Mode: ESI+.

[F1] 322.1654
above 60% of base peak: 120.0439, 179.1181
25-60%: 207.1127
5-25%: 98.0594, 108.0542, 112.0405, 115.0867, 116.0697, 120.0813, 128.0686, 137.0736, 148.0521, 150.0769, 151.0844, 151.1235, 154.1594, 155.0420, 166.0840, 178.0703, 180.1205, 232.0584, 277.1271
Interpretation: By mass alone: 154.1594 C10H20N+, 151.1235 C9H15N2+, 116.0697 C5H10NO2+, 115.0867 C5H11N2O+. Eluted at 6.5 min.

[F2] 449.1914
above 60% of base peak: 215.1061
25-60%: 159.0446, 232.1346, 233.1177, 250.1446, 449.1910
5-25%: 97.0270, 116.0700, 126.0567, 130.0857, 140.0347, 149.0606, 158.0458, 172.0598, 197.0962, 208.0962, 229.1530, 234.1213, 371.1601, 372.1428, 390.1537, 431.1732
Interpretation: Fragments: 390.1537 C20H24NO7+, 215.1061 C14H15O2+, 159.0446 C10H7O2+, 116.0700 C5H10NO2+. [M+H]+ of C22H28N2O8; a weak lead is CC(=O)NC1CC(=O)OC1C(O)C(=O)NC(CC(C)C)C1Cc2cccc(O)c2C(=O)O1 or something close to it. Eluted at 6.6 min.
Structure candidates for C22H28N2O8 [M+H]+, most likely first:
  CC(=O)NC1CC(=O)OC1C(O)C(=O)NC(CC(C)C)C1Cc2cccc(O)c2C(=O)O1, p=0.42
  not listed, p=0.58

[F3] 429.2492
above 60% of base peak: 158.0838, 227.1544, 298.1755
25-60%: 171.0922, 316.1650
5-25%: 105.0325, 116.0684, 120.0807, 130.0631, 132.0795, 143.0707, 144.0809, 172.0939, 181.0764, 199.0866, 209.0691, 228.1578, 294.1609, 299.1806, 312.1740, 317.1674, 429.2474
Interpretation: C23H33N4O4+; most likely C23H32N4O4 as [M+H]+. No structure assigned. Eluted at 6.6 min.

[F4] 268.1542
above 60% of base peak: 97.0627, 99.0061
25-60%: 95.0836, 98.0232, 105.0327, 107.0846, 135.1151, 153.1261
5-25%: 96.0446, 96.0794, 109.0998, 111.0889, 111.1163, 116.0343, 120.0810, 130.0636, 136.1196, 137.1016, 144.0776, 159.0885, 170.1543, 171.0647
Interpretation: Tentative formulas, best first: C14H22NO4+ (93% of fragment height). By mass alone: 111.1163 C8H15+. Eluted at 6.4 min.

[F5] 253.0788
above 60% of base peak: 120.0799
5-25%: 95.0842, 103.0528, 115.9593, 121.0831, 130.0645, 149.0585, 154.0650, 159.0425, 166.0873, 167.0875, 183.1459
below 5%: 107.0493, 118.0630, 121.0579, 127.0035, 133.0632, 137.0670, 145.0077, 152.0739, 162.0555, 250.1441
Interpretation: Tentative formulas, best first: C11H13N2O5+ (57% of fragment height). Eluted at 6.7 min.

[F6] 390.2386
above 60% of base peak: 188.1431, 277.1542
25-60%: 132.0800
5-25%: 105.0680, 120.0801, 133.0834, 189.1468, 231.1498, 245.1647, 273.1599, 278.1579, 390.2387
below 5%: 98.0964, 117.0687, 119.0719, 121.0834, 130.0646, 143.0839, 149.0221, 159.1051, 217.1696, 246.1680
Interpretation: Ion formula probably C21H32N3O4+. Eluted at 6.6 min.

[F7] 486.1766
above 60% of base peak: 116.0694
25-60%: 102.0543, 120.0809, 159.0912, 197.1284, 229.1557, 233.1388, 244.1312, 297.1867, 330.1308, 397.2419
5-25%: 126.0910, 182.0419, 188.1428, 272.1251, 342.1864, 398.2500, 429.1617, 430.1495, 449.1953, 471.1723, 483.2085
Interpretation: By mass alone: 116.0694 C5H10NO2+, 102.0543 C4H8NO2+. Eluted at 6.6 min.

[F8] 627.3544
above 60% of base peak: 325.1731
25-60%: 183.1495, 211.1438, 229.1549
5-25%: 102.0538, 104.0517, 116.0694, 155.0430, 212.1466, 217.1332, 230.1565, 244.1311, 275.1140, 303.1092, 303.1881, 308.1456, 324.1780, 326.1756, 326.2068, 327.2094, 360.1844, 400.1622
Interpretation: Ion formula C28H52N4NaO10+; adduct and structure open. This scan alone may not settle the call. Eluted at 6.5 min.

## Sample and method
Organism: Photorhabdus or Xenorhabdus
Instrument: impact
Preparation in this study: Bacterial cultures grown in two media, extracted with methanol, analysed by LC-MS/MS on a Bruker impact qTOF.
Sample: material: bacterial culture extract; method: Bruker impact qTOF LC-MS/MS; extract: methanol
Title: PhotoXeno Thai screen
Repository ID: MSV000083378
